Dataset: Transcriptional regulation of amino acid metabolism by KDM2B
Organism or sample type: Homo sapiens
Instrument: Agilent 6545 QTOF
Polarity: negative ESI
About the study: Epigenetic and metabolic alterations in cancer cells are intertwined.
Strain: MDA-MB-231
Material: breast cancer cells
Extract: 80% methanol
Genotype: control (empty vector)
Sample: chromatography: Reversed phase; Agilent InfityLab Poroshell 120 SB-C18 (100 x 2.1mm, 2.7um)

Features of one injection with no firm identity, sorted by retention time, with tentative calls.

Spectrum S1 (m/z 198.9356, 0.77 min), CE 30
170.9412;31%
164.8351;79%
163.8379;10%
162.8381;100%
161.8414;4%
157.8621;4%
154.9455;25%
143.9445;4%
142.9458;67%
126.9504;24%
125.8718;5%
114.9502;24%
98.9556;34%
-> Likely inorganic or metal-containing ion. (p = 0.80)

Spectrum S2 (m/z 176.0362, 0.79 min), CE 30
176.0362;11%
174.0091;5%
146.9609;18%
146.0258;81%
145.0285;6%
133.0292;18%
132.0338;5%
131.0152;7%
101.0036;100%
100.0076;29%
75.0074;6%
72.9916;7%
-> Neutral losses: HNCO to 133.0292, C2H5NO2 to 101.0036.

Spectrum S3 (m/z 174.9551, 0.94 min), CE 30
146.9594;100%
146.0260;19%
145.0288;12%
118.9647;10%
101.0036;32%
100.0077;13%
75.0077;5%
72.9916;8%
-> Likely calcium adduct ion: CaC3H3O6-. A better scan would help confirm this. (p = 0.83)

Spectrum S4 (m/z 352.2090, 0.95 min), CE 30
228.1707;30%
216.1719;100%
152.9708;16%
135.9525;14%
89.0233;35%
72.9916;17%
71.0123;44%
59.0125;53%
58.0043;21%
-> Candidate ion formulas, none certain: C14H30N3O7- 0.77. If C14H30N3O7-: peaks explained: 89.0233 C3H5O3-, 72.9916 C2HO3-, 71.0123 C3H3O2-, 59.0125 C2H3O2-.

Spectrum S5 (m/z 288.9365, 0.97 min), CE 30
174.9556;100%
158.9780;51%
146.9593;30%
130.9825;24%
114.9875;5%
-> Likely inorganic or metal-containing ion. (p = 0.80)

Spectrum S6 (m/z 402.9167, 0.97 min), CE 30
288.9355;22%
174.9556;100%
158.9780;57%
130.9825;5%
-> Likely inorganic or metal-containing ion. (p = 0.80)

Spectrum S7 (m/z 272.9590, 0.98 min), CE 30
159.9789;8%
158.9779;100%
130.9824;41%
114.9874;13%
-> Likely inorganic or metal-containing ion. (p = 0.80)

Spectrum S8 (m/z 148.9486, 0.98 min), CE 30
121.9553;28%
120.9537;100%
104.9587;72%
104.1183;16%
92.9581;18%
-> Neutral losses: CO2 to 104.9587.
